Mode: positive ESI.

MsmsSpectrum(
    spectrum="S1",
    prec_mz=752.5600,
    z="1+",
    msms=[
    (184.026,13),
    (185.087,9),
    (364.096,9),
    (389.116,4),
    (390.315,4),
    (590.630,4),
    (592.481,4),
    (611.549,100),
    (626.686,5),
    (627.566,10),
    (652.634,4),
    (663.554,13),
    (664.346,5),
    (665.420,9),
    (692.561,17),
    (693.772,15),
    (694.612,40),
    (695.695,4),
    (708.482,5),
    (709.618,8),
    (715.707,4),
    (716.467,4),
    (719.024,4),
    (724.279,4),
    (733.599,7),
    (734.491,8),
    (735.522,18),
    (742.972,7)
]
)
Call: Ion formula probably C43H79NO7P+. A better scan would help confirm this. Retention time: 1266 s.

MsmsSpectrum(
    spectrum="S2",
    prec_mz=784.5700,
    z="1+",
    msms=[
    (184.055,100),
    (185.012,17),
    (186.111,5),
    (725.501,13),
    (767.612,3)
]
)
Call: Ion formula probably C42H82NNaO8P+. The selected precursor is its M+2 isotope peak. Retention time: 1129 s.

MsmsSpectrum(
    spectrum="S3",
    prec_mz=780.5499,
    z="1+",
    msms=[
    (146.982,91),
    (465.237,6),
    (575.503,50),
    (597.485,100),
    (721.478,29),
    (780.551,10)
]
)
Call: Precursor loses C3H9N to 721.478. Fragment formulas: 721.478 C39H71NaO8P+, 575.503 C37H67O4+, 465.237 C23H39NaO6P+, 146.982 C2H5NaO4P+. Likely formula C42H80NO8P ([M+Na]+, ion C42H80NNaO8P+). Confidence 0.83. Retention time: 1133 s.

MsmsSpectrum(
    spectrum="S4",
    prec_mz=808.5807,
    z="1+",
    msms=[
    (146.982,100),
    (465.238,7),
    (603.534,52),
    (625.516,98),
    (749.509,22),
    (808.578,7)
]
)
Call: Precursor loses C3H9N to 749.509. Peaks explained: 749.509 C41H75NaO8P+, 603.534 C39H71O4+, 465.238 C23H39NaO6P+, 146.982 C2H5NaO4P+. Ion formula probably C44H84NNaO8P+. Confidence 0.64. Retention time: 1248 s.

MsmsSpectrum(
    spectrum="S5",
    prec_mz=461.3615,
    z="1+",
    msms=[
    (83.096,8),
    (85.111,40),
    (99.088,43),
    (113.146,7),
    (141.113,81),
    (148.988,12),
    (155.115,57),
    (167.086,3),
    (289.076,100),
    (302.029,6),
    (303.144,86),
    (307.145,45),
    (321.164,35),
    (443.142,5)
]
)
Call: The ion is C29H49O4+. A better scan would help confirm this. Some main peaks are unassigned, so the spectrum may be mixed. Retention time: 1154 s.

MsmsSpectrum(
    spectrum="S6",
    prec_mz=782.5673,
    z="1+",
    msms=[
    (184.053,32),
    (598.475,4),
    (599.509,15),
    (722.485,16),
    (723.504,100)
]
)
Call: Ion formula probably C44H81NO8P+. A better scan would help confirm this. Some main peaks are unassigned, so the spectrum may be mixed. Retention time: 1131 s.

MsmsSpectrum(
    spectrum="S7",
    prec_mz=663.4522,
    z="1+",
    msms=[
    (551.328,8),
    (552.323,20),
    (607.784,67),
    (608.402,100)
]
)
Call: Ion formula probably C42H64O4P+. A better scan would help confirm this. Retention time: 1261 s.

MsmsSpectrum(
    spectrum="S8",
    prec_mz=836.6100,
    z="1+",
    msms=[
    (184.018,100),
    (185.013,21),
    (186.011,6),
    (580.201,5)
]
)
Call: Ion formula probably C44H86NO13+. A better scan would help confirm this. Some main peaks are unassigned, so the spectrum may be mixed. Retention time: 1209 s.

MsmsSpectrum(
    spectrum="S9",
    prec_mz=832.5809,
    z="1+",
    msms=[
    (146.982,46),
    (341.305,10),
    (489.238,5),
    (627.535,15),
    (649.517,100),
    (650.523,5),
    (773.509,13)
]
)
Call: Precursor loses C3H9N to 773.509. Assigned ions: 773.509 C43H75NaO8P+, 627.535 C41H71O4+, 489.238 C25H39NaO6P+, 341.305 C21H41O3+, 146.982 C2H5NaO4P+. Tentatively the lipid PC 38:4 (C46H84NO8P, [M+Na]+). Confidence 0.50. Retention time: 1234 s.

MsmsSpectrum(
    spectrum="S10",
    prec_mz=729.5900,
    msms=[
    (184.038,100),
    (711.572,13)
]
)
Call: The ion is C41H82N2O6P+. A better scan would help confirm this. Retention time: 1119 s.

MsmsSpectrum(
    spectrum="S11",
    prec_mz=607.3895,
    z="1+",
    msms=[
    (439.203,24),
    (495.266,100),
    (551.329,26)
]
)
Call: Precursor loses C4H8 to 551.329. Likely formula C38H55O4P ([M+H]+, ion C38H56O4P+). Confidence 0.88. Retention time: 1263 s.
Structure candidates for C38H55O4P [M+H]+, most likely first: CC(C)(C)c1ccc(OP(=O)(Oc2ccc(C(C)(C)C)cc2C(C)(C)C)Oc2ccc(C(C)(C)C)cc2C(C)(C)C)cc1 (in silico) 0.16; (2-tert-butylphenyl) bis(2,4-ditert-butylphenyl) phosphate, CC(C)(C)c1ccc(OP(=O)(Oc2ccccc2C(C)(C)C)Oc2ccc(C(C)(C)C)cc2C(C)(C)C)c(C(C)(C)C)c1 0.04; none of these 0.80

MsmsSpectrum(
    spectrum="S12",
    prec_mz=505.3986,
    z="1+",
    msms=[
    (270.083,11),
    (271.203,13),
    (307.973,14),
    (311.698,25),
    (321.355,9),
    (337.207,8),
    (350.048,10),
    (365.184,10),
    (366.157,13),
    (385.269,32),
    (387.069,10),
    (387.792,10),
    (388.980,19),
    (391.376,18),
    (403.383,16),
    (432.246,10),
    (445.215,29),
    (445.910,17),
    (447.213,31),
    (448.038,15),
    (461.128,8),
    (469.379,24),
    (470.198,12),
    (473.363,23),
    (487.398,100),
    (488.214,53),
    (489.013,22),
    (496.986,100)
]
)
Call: Precursor loses 2 H2O to 469.379. Ion formula probably C30H53N2O4+. A better scan would help confirm this. Some main peaks are unassigned, so the spectrum may be mixed. Retention time: 1171 s.

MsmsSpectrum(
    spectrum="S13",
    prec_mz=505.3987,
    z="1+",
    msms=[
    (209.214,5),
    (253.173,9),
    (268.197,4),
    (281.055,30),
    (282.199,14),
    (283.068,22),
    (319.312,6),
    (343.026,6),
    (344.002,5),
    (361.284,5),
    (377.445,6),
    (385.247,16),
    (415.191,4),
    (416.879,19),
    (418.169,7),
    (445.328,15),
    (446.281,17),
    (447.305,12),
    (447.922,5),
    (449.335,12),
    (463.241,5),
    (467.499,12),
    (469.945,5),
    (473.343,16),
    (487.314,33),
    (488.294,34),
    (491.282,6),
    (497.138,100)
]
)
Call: Ion formula probably C30H53N2O4+. A better scan would help confirm this. Some main peaks are unassigned, so the spectrum may be mixed. Retention time: 1128 s.

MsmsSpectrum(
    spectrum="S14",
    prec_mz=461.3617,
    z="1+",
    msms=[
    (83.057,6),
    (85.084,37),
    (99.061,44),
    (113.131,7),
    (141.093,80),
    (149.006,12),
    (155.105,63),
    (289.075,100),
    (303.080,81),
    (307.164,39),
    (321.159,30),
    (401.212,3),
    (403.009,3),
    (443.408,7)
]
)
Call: The ion is C29H49O4+. A better scan would help confirm this. Some main peaks are unassigned, so the spectrum may be mixed. Retention time: 1187 s.

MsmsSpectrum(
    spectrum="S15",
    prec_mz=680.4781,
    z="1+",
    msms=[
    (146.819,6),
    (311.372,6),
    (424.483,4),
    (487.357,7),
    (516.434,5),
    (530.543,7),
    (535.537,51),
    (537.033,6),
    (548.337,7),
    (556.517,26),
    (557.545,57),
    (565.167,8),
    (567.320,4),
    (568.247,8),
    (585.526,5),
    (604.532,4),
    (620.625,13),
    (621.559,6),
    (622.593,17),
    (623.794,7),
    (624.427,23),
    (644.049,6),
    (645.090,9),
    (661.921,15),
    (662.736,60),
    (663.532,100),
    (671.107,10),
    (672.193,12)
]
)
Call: Ion formula probably C42H67NO4P+. This ion alone may not settle the call. Some main peaks are unassigned, so the spectrum may be mixed. Retention time: 1264 s.

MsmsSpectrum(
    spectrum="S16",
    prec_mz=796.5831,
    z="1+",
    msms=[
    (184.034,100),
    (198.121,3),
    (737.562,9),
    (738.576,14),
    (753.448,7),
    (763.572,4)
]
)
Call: The ion is C45H83NO8P+. A better scan would help confirm this. Retention time: 1182 s.

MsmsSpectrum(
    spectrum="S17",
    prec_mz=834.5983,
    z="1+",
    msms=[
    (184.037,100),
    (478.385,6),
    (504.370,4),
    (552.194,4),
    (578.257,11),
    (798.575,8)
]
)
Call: Tentatively the lipid PC 40:6 (C48H84NO8P, [M+H]+). A better scan would help confirm this. Confidence 0.66. Retention time: 1216 s.

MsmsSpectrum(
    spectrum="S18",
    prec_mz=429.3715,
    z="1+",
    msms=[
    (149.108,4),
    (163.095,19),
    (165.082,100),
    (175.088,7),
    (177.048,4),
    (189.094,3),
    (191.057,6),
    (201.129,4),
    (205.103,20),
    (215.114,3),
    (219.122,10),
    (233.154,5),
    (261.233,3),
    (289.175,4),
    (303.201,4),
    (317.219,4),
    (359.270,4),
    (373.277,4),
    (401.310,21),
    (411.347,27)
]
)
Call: Ion formula probably C29H49O2+. A better scan would help confirm this. Some main peaks are unassigned, so the spectrum may be mixed. Retention time: 1134 s.

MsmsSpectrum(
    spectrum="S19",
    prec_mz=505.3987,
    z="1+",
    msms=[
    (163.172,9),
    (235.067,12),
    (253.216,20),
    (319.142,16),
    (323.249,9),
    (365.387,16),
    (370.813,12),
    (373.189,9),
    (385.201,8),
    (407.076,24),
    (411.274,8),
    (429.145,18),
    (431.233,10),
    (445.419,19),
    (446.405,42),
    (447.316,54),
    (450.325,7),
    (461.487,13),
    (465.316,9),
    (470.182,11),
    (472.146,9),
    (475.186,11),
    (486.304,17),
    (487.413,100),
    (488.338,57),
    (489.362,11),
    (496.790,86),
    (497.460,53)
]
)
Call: Ion formula probably C30H53N2O4+. A better scan would help confirm this. Retention time: 1277 s.

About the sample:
Instrument: LTQ Velos ETD
Method: lipidomics LC-MS/MS positive mode
Run type: pooled QC
Title: Undiagnosed Disease Network Study Results, CSF lipidomics and metabolomics
Keywords: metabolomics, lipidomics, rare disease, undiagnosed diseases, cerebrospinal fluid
